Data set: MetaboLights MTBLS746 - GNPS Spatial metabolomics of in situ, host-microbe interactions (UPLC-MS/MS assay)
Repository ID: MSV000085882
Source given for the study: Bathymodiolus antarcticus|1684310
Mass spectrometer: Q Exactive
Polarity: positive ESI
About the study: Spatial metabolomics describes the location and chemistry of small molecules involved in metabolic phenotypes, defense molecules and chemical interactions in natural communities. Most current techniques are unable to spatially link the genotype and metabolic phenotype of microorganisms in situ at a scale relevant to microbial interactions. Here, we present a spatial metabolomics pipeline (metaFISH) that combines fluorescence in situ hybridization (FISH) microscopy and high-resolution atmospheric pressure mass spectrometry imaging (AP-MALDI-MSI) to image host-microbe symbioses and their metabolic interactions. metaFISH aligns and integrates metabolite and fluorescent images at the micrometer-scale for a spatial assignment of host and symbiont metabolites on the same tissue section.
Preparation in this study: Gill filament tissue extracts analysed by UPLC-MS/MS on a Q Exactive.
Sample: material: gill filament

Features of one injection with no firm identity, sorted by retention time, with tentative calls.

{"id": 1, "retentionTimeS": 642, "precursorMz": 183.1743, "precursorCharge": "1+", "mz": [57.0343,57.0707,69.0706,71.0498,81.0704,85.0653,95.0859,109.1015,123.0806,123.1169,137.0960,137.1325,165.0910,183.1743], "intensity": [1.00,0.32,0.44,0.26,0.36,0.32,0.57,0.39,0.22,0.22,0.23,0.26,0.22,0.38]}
C12H23O+; most likely C12H22O as [M+H]+. No structure assigned. (p = 0.90).
Peak assignments: 183.1743 = precursor | 137.1325 = C10H17+ | 123.1169 = C9H15+ | 109.1015 = C8H13+ | 95.0859 = C7H11+ | 85.0653 = C5H9O+ | 81.0704 = C6H9+ | 71.0498 = C4H7O+ | 69.0706 = C5H9+ | 57.0707 = C4H9+ | 57.0343 = C3H5O+

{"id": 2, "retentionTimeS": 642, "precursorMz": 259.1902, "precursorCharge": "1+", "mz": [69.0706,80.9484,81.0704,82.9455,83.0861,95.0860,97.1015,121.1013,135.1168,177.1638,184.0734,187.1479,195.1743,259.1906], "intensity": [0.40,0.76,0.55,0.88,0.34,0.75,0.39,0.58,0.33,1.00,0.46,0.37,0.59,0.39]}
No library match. No formula scored well. Mass differences fit CH2O2 + H2O to 195.1743. Small ions: 97.1015 C7H13+, 95.0860 C7H11+, 83.0861 C6H11+, 81.0704 C6H9+, 69.0706 C5H9+.

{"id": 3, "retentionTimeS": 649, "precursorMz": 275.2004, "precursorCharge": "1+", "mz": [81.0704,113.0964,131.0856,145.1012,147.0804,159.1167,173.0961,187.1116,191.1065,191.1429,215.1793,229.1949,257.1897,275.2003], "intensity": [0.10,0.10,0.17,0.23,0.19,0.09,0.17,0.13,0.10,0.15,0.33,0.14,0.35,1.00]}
The ion is C18H27O2+. (p = 1.00).
Peak assignments: 275.2003 = precursor | 229.1949 = C17H25+ | 215.1793 = C16H23+ | 191.1429 = C13H19O+ | 191.1065 = C12H15O2+ | 187.1116 = C13H15O+ | 173.0961 = C12H13O+ | 159.1167 = C12H15+ | 147.0804 = C10H11O+ | 145.1012 = C11H13+ | 131.0856 = C10H11+ | 113.0964 = C7H13O+ | 81.0704 = C6H9+

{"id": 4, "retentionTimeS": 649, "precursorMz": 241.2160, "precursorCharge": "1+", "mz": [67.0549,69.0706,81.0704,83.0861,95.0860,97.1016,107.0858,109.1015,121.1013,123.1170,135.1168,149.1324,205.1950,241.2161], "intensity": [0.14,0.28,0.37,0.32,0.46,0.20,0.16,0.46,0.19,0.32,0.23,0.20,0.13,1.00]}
C15H29O2+; most likely C15H28O2 as [M+H]+. No structure assigned. (p = 0.86).
Peak assignments: 241.2161 = precursor | 205.1950 = C15H25+ | 123.1170 = C9H15+ | 121.1013 = C9H13+ | 109.1015 = C8H13+ | 107.0858 = C8H11+ | 97.1016 = C7H13+ | 95.0860 = C7H11+ | 83.0861 = C6H11+ | 81.0704 = C6H9+ | 69.0706 = C5H9+ | 67.0549 = C5H7+

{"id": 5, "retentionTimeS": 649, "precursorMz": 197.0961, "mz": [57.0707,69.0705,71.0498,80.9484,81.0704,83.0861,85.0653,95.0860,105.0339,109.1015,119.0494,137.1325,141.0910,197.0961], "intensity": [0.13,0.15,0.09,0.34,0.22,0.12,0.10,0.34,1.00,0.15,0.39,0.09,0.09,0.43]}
C14H13O+; most likely C14H12O as [M+H]+. No structure assigned. (p = 0.81).
Peak assignments: 197.0961 = precursor | 119.0494 = C8H7O+ | 105.0339 = C7H5O+ | 81.0704 = C6H9+ | 71.0498 = C4H7O+

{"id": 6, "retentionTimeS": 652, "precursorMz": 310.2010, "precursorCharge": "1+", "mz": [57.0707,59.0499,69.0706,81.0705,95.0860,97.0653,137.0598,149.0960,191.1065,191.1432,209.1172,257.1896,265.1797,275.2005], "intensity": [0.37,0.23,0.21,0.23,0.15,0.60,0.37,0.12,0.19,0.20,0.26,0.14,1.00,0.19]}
The ion is C17H28NO4+. A better scan would help confirm this. (p = 0.96).
Peak assignments: 265.1797 = C16H25O3+ | 209.1172 = C12H17O3+ | 191.1432 = C13H19O+ | 191.1065 = C12H15O2+ | 149.0960 = C10H13O+ | 137.0598 = C8H9O2+ | 97.0653 = C6H9O+ | 95.0860 = C7H11+ | 81.0705 = C6H9+ | 69.0706 = C5H9+ | 59.0499 = C3H7O+ | 57.0707 = C4H9+

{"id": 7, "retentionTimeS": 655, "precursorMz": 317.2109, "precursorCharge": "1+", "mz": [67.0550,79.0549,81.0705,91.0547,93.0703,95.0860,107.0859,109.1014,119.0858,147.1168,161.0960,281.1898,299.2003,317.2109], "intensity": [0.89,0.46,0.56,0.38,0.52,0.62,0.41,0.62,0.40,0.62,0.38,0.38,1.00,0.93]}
The ion is C20H29O3+. (p = 1.00).
Peak assignments: 317.2109 = precursor | 281.1898 = C20H25O+ | 161.0960 = C11H13O+ | 147.1168 = C11H15+ | 119.0858 = C9H11+ | 109.1014 = C8H13+ | 107.0859 = C8H11+ | 95.0860 = C7H11+ | 93.0703 = C7H9+ | 91.0547 = C7H7+ | 81.0705 = C6H9+ | 79.0549 = C6H7+ | 67.0550 = C5H7+

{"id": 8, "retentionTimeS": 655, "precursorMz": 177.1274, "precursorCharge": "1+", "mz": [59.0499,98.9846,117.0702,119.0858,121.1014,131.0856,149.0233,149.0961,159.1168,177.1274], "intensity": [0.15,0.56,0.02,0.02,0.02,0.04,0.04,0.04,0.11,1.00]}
The ion is C12H17O+. Possibly formed in the source.

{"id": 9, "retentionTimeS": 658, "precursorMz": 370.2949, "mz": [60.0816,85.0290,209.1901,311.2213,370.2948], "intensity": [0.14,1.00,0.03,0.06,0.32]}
C21H40NO4+; most likely C21H40NO4 as [M]+. No structure assigned. Likely class: Fatty Acyls. (p = 0.88).
Peak assignments: 370.2948 = precursor | 85.0290 = C4H5O2+ | 60.0816 = C3H10N+

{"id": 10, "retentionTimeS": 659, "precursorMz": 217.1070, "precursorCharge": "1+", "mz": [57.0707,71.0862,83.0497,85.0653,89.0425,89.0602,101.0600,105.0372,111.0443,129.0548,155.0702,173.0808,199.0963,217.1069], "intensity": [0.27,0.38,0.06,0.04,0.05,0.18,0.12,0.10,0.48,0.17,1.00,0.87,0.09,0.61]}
Tentatively Lactone G (AA-DEG), O=C1CCCCC(=O)OCCOCCO1 or a related isomer (C10H16O5, [M+H]+). (p = 0.60).
Possible structures for C10H16O5 [M+H]+ (probability): Lactone G (AA-DEG), O=C1CCCCC(=O)OCCOCCO1: 30% | none of these: 70%
Peak assignments: 217.1069 = precursor | 199.0963 = C10H15O4+ | 173.0808 = C8H13O4+ | 155.0702 = C8H11O3+ | 129.0548 = C6H9O3+ | 111.0443 = C6H7O2+ | 101.0600 = C5H9O2+ | 89.0602 = C4H9O2+ | 85.0653 = C5H9O+ | 83.0497 = C5H7O+ | 71.0862 = C5H11+ | 57.0707 = C4H9+

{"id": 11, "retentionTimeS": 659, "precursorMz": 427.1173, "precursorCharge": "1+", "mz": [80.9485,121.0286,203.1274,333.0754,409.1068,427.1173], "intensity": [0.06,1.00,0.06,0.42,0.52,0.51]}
Best ion formula, uncertain: C26H19O6+. (p = 0.56).
Peak assignments: 427.1173 = precursor | 121.0286 = C7H5O2+

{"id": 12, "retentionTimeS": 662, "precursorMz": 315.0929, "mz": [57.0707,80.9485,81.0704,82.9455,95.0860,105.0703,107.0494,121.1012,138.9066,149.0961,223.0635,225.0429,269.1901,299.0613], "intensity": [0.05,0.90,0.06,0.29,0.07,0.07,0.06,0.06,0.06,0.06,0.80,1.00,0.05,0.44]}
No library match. No formula scored well. Small ions: 107.0494 C7H7O+, 105.0703 C8H9+, 95.0860 C7H11+, 81.0704 C6H9+.

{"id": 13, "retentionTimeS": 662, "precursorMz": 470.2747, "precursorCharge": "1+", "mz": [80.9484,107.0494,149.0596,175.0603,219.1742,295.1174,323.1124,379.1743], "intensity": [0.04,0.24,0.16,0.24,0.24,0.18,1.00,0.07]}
Best ion formula, uncertain: C24H40NO8+.

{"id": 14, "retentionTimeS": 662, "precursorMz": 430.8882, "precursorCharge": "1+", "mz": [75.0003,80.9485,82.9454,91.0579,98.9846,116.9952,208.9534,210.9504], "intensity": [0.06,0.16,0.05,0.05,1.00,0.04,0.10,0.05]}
Reads as inorganic or metal-containing ion. (p = 0.80)

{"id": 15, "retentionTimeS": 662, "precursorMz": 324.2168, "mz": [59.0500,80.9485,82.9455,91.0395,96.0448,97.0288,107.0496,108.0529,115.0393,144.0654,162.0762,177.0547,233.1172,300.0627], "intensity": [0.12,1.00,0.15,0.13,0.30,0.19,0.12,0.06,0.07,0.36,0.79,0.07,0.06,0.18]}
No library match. No formula scored well. Small ions: 144.0654 C6H10NO3+, 115.0393 C5H7O3+, 107.0496 C7H7O+, 97.0288 C5H5O2+, 96.0448 C5H6NO+, 91.0395 C3H7O3+.

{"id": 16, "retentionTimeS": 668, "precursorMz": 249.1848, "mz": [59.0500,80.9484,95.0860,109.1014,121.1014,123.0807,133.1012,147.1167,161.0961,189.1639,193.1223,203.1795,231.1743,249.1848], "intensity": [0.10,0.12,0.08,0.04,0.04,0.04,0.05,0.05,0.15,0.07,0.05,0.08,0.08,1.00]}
C16H25O2+; most likely C16H24O2 as [M+H]+. No structure assigned. (p = 0.82).
Possible structures for C16H24O2 [M+H]+ (probability): CC1(C)CCCC2(C)C3CC(=O)OCC3=CCC12: 6% | CC1(C)CCCC2(C)C1=CCC1(C)OC(=O)CC12: 5% | C=C1CC2C(C)(C)CCCC2(C)C2C(=O)OCC12: 4% | none of these: 85%
Peak assignments: 249.1848 = precursor | 231.1743 = C16H23O+ | 203.1795 = C15H23+ | 193.1223 = C12H17O2+ | 189.1639 = C14H21+ | 161.0961 = C11H13O+ | 147.1167 = C11H15+ | 133.1012 = C10H13+ | 123.0807 = C8H11O+ | 121.1014 = C9H13+ | 109.1014 = C8H13+ | 95.0860 = C7H11+ | 59.0500 = C3H7O+

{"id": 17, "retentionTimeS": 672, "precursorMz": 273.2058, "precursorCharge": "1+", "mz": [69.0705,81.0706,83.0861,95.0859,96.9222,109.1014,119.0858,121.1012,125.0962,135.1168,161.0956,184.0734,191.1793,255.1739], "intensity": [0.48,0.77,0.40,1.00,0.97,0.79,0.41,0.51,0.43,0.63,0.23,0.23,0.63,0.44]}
Tentatively Pentadecanedioic acid, O=C(O)CCCCCCCCCCCCCC(=O)O or a related isomer (C15H28O4, [M+H]+). (p = 0.67).
Possible structures for C15H28O4 [M+H]+ (probability): Pentadecanedioic acid, O=C(O)CCCCCCCCCCCCCC(=O)O: 67% | none of these: 33%
Peak assignments: 191.1793 = C14H23+ | 135.1168 = C10H15+ | 125.0962 = C8H13O+ | 121.1012 = C9H13+ | 119.0858 = C9H11+ | 109.1014 = C8H13+ | 95.0859 = C7H11+ | 83.0861 = C6H11+ | 81.0706 = C6H9+ | 69.0705 = C5H9+

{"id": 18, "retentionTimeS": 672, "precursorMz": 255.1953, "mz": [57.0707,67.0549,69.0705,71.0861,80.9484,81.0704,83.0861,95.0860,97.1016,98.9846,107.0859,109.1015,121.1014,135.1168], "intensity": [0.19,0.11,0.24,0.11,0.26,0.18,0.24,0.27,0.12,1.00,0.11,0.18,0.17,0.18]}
The ion is C15H27O3+. (p = 1.00).
Possible structures for C15H26O3 [M+H]+ (probability): 6-Acetoxydihydrotheaspirane, CC(=O)OC1(C)CCCC(C)(C)C12CCC(C)O2: 5% | oxacyclohexadecane-2,12-dione, O=C1CCCCCCCCCC(=O)OCCCC1: 5% | Oxacyclohexadecane-2,13-dione, O=C1CCCCCCCCCCC(=O)OCCC1: 4% | none of these: 86%
Peak assignments: 135.1168 = C10H15+ | 121.1014 = C9H13+ | 109.1015 = C8H13+ | 107.0859 = C8H11+ | 97.1016 = C7H13+ | 95.0860 = C7H11+ | 83.0861 = C6H11+ | 81.0704 = C6H9+ | 71.0861 = C5H11+ | 69.0705 = C5H9+ | 67.0549 = C5H7+ | 57.0707 = C4H9+

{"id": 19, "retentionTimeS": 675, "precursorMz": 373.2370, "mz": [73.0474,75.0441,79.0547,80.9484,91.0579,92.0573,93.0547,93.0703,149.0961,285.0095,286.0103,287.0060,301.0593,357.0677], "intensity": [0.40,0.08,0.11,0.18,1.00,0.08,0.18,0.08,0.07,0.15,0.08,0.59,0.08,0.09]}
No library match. No formula scored well. Small ions: 149.0961 C10H13O+, 93.0703 C7H9+, 93.0547 C3H9O3+, 79.0547 C6H7+, 75.0441 C3H7O2+.

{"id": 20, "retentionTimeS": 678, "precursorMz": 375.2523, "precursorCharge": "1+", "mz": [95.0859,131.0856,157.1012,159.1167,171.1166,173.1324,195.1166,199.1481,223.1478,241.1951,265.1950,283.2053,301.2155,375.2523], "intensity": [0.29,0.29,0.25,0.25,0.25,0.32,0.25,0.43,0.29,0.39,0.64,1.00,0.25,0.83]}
The ion is C23H35O4+. (p = 1.00).
Peak assignments: 375.2523 = precursor | 265.1950 = C20H25+ | 241.1951 = C18H25+ | 199.1481 = C15H19+ | 195.1166 = C15H15+ | 173.1324 = C13H17+ | 171.1166 = C13H15+ | 159.1167 = C12H15+ | 157.1012 = C12H13+ | 131.0856 = C10H11+ | 95.0859 = C7H11+

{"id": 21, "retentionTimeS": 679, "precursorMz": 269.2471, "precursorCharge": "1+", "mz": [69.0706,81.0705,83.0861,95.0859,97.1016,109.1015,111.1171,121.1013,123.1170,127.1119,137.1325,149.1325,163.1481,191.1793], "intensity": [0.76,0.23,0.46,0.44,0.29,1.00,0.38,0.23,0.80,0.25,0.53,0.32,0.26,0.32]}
C17H33O2+; most likely C17H32O2 as [M+H]+. No structure assigned. (p = 0.86).
Possible structures for C17H32O2 [M+H]+ (probability): CC(O)CC1C(C)(O)CCC2C(C)(C)CCCC21C: 16% | none of these: 84%
Peak assignments: 191.1793 = C14H23+ | 137.1325 = C10H17+ | 127.1119 = C8H15O+ | 123.1170 = C9H15+ | 121.1013 = C9H13+ | 111.1171 = C8H15+ | 109.1015 = C8H13+ | 97.1016 = C7H13+ | 95.0859 = C7H11+ | 83.0861 = C6H11+ | 81.0705 = C6H9+ | 69.0706 = C5H9+

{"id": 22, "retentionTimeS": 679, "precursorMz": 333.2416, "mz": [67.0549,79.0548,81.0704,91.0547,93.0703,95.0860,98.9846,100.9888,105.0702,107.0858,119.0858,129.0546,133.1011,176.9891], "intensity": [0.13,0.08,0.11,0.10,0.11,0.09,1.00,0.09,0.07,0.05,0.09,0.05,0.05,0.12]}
The ion is C21H33O3+. Some main peaks are unassigned, so the spectrum may be mixed.

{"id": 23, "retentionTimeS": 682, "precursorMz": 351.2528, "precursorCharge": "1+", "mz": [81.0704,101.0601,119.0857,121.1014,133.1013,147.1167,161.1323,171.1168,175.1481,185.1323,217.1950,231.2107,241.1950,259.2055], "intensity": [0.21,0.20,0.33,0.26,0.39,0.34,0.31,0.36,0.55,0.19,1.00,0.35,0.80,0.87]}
Probably MG 18:4, C21H34O4, as [M+H]+. (p = 0.70).
Peak assignments: 259.2055 = C18H27O+ | 241.1950 = C18H25+ | 231.2107 = C17H27+ | 217.1950 = C16H25+ | 185.1323 = C14H17+ | 175.1481 = C13H19+ | 171.1168 = C13H15+ | 161.1323 = C12H17+ | 147.1167 = C11H15+ | 133.1013 = C10H13+ | 121.1014 = C9H13+ | 119.0857 = C9H11+ | 101.0601 = C5H9O2+ | 81.0704 = C6H9+

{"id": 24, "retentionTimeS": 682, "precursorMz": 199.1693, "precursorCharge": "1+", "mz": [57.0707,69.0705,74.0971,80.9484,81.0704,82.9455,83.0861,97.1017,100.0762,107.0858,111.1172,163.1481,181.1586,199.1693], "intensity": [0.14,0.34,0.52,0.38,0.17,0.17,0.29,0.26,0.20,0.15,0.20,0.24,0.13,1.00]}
C12H23O2+; most likely C12H22O2 as [M+H]+. No structure assigned. (p = 0.96).
Peak assignments: 199.1693 = precursor | 181.1586 = C12H21O+ | 163.1481 = C12H19+ | 111.1172 = C8H15+ | 107.0858 = C8H11+ | 97.1017 = C7H13+ | 83.0861 = C6H11+ | 81.0704 = C6H9+ | 69.0705 = C5H9+ | 57.0707 = C4H9+

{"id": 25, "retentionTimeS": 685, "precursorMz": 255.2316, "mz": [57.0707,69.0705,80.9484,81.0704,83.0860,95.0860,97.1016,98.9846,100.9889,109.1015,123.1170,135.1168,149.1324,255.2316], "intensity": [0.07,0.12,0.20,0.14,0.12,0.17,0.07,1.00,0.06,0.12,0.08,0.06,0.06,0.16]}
The ion is C16H31O2+. Some main peaks are unassigned, so the spectrum may be mixed.

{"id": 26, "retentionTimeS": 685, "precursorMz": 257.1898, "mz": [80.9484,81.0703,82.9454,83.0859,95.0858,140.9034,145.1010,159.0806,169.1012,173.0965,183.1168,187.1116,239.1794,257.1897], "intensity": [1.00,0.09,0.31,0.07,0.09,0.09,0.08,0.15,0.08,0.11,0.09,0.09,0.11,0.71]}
Best ion formula, uncertain: C18H25O+. Some main peaks are unassigned, so the spectrum may be mixed.

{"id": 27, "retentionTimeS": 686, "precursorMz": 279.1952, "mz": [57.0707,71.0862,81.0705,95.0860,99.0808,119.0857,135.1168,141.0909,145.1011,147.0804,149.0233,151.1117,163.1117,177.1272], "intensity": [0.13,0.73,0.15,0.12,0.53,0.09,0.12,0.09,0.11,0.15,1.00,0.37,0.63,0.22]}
The ion is C17H27O3+. (p = 0.99).
Peak assignments: 177.1272 = C12H17O+ | 163.1117 = C11H15O+ | 151.1117 = C10H15O+ | 147.0804 = C10H11O+ | 145.1011 = C11H13+ | 141.0909 = C8H13O2+ | 135.1168 = C10H15+ | 119.0857 = C9H11+ | 99.0808 = C6H11O+ | 95.0860 = C7H11+ | 81.0705 = C6H9+ | 71.0862 = C5H11+ | 57.0707 = C4H9+

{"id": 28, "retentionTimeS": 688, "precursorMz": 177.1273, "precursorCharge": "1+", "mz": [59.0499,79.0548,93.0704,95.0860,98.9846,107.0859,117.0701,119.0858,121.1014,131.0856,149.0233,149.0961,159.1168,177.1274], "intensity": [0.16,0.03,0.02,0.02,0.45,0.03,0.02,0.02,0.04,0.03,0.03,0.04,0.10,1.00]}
The ion is C12H17O+.

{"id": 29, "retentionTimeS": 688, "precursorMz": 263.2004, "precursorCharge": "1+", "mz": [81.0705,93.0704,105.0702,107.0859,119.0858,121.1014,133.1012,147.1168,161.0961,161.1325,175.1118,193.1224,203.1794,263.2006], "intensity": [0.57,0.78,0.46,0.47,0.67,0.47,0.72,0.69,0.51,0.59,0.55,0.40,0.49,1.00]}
Tentatively the lipid FA 17:3;O (C17H28O3, [M+H-H2O]+). (p = 0.68).
Peak assignments: 263.2006 = precursor | 203.1794 = C15H23+ | 193.1224 = C12H17O2+ | 175.1118 = C12H15O+ | 161.1325 = C12H17+ | 161.0961 = C11H13O+ | 147.1168 = C11H15+ | 133.1012 = C10H13+ | 121.1014 = C9H13+ | 119.0858 = C9H11+ | 107.0859 = C8H11+ | 105.0702 = C8H9+ | 93.0704 = C7H9+ | 81.0705 = C6H9+
